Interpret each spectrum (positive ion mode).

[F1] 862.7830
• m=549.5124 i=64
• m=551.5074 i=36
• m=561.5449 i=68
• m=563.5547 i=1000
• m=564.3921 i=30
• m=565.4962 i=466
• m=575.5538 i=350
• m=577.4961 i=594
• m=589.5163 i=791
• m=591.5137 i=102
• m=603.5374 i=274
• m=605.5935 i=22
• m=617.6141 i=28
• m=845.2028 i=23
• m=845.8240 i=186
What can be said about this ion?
Ion formula C54H104NO6+; adduct and structure open. Much of the strong signal is not assigned to this ion. RT = 1672 s

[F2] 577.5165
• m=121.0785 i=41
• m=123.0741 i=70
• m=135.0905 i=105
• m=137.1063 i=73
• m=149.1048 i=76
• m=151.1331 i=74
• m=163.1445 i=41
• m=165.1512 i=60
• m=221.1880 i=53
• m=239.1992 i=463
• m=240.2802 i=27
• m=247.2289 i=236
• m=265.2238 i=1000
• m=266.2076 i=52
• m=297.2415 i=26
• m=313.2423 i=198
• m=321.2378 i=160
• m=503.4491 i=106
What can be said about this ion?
Best ion formula, uncertain: C37H69O4+. This scan alone may not settle the call. RT = 1678 s

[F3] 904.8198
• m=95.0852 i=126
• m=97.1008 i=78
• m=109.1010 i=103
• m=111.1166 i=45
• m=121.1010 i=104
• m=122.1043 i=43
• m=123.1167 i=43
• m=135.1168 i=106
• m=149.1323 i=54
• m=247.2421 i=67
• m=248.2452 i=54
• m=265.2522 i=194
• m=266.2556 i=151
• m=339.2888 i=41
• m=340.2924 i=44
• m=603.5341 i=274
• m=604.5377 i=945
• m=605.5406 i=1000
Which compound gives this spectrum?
Best ion formula, uncertain: C57H108NO6+. What was isolated is the M+2 isotope of that ion. RT = 1676 s

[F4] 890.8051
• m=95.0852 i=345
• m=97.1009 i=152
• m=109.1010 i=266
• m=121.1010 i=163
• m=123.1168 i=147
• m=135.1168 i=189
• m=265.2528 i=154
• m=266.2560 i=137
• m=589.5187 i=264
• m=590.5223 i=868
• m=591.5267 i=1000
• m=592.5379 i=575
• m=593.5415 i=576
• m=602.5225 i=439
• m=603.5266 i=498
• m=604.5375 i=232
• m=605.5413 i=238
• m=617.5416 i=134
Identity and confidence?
Best ion formula, uncertain: C56H106NO6+. What was isolated is the M+2 isotope of that ion. RT = 1667 s

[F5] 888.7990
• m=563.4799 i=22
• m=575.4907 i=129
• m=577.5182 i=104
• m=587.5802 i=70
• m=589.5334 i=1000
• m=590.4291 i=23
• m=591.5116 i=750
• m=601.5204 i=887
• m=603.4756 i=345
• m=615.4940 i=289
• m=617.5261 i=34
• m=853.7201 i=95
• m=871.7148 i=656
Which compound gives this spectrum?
Best ion formula, uncertain: C56H106NO6+. RT = 1671 s

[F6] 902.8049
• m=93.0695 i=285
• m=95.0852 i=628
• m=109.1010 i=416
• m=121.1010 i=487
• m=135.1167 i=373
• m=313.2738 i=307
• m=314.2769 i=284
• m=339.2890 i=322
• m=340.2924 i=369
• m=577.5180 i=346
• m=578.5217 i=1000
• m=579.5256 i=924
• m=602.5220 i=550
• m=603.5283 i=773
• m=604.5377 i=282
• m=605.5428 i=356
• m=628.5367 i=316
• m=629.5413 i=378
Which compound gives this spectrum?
Ion formula C57H106NO6+; adduct and structure open. What was isolated is the M+2 isotope of that ion. RT = 1669 s

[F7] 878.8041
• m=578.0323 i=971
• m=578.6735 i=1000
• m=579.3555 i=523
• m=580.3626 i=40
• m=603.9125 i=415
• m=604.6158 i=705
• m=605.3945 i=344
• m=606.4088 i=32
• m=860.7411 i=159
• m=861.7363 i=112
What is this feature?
Best ion formula, uncertain: C55H106NO6+. What was isolated is the M+2 isotope of that ion. RT = 1675 s

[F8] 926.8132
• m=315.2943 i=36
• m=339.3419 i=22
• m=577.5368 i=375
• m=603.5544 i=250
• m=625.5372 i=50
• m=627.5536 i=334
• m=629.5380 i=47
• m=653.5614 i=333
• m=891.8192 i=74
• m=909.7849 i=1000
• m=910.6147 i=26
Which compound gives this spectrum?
Ion formula C59H108NO6+; adduct and structure open. This scan alone may not settle the call. RT = 1667 s

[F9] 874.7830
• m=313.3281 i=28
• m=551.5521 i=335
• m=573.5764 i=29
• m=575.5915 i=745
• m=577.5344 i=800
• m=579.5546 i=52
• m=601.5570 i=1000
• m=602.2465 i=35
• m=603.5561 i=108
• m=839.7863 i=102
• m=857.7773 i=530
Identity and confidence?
Best ion formula, uncertain: C55H104NO6+. RT = 1673 s

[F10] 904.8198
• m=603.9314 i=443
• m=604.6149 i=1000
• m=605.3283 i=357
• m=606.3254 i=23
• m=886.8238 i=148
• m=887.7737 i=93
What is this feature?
Best ion formula, uncertain: C57H108NO6+. RT = 1676 s

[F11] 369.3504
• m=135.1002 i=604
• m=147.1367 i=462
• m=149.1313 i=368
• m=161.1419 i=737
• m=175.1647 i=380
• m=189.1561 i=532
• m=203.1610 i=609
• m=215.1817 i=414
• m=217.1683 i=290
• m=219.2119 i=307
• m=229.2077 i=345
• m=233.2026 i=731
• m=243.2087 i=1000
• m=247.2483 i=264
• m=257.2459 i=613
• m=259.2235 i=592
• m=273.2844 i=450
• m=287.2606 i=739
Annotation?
Best ion formula, uncertain: C27H45+. This scan alone may not settle the call. Much of the strong signal is not assigned to this ion. RT = 1671 s

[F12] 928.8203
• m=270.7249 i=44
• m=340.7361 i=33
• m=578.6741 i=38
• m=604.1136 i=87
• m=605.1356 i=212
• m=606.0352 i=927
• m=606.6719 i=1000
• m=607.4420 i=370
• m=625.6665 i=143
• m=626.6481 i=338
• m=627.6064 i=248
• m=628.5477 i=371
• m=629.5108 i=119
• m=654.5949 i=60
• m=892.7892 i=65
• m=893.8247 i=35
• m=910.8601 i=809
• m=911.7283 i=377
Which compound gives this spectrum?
Best ion formula, uncertain: C59H108NO6+. What was isolated is the M+2 isotope of that ion. RT = 1673 s

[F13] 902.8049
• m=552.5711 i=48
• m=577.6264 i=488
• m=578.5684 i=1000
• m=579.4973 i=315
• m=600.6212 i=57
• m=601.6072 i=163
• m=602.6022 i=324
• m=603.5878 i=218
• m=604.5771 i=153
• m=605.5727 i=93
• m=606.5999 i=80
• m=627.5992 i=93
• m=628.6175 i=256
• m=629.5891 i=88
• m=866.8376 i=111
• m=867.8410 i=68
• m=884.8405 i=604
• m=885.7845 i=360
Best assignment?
Best ion formula, uncertain: C57H106NO6+. What was isolated is the M+2 isotope of that ion. RT = 1669 s

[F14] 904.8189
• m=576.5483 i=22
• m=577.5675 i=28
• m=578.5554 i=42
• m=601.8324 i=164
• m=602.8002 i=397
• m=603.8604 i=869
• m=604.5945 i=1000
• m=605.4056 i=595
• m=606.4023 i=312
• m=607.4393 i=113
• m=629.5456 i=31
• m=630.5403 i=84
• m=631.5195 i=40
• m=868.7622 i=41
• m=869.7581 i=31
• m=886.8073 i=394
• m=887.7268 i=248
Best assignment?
Best ion formula, uncertain: C57H108NO6+. What was isolated is the M+2 isotope of that ion. RT = 1684 s

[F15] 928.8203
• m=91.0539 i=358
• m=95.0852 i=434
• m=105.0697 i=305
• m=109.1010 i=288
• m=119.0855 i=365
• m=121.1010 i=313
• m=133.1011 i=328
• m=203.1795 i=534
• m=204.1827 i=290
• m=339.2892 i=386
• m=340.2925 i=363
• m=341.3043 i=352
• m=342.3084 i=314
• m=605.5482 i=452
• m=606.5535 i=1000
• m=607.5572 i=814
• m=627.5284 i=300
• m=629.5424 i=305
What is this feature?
Best ion formula, uncertain: C59H108NO6+. What was isolated is the M+2 isotope of that ion. RT = 1673 s

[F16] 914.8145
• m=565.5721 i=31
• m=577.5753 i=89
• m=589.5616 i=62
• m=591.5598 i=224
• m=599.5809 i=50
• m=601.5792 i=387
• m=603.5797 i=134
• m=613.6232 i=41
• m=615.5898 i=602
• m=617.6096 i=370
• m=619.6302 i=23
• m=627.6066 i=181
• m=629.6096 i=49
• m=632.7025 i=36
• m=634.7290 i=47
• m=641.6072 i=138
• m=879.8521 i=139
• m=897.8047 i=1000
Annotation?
Best ion formula, uncertain: C58H108NO6+. RT = 1674 s

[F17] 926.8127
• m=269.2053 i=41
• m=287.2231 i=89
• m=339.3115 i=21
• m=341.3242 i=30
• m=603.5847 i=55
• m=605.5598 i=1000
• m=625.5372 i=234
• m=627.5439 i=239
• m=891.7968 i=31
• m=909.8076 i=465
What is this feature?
Best ion formula, uncertain: C59H108NO6+. RT = 1675 s

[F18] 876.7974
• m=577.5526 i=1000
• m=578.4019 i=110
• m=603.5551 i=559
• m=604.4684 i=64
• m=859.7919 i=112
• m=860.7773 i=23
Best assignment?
Best ion formula, uncertain: C55H106NO6+. RT = 1677 s

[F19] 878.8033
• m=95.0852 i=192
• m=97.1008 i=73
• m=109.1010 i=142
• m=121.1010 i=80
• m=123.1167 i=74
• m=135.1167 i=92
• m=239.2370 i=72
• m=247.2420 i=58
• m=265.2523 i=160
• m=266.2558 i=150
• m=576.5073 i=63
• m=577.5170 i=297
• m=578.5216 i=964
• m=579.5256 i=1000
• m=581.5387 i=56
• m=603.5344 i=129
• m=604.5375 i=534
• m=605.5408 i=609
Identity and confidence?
Best ion formula, uncertain: C55H106NO6+. What was isolated is the M+2 isotope of that ion. RT = 1683 s

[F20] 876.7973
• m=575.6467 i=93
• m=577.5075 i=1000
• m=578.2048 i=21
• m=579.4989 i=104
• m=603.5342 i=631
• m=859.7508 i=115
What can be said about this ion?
Best ion formula, uncertain: C55H106NO6+. RT = 1686 s

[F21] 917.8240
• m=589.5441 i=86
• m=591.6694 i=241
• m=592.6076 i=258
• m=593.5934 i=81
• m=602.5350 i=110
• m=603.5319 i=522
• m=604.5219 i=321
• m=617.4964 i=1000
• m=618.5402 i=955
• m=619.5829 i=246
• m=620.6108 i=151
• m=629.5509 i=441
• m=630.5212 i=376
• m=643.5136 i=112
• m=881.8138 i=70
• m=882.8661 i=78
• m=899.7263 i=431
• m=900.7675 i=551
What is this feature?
Best ion formula, uncertain: C57H109N2O6+. This scan alone may not settle the call. RT = 1686 s

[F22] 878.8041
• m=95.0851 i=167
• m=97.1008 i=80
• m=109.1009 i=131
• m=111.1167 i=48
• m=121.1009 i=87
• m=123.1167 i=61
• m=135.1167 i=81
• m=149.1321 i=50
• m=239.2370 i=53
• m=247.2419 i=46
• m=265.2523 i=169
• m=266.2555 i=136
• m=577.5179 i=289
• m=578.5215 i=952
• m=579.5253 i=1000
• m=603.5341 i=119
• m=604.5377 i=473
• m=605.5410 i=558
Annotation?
Ion formula C55H106NO6+; adduct and structure open. What was isolated is the M+2 isotope of that ion. RT = 1675 s

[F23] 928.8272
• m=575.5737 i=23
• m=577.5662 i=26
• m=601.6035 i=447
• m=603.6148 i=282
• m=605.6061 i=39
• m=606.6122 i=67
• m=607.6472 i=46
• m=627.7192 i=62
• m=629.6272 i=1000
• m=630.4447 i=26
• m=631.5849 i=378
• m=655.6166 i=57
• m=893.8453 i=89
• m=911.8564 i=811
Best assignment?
Ion formula C59H110NO6+; adduct and structure open. This scan alone may not settle the call. RT = 1682 s

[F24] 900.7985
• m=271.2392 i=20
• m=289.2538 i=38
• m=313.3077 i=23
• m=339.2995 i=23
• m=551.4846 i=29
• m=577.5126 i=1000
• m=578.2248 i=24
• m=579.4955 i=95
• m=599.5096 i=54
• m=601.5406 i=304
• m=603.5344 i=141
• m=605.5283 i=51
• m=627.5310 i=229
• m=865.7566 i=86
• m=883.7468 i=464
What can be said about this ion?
Ion formula C57H106NO6+; adduct and structure open. Much of the strong signal is not assigned to this ion. RT = 1671 s

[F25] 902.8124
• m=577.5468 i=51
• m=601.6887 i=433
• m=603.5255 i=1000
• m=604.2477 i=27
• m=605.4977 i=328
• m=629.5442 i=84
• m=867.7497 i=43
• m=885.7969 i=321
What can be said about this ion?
Best ion formula, uncertain: C57H108NO6+. RT = 1686 s

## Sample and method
Organism: Homo sapiens
Method: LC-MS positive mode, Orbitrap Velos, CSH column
Material: plasma
Extract: modified Folch chloroform/methanol
Dataset: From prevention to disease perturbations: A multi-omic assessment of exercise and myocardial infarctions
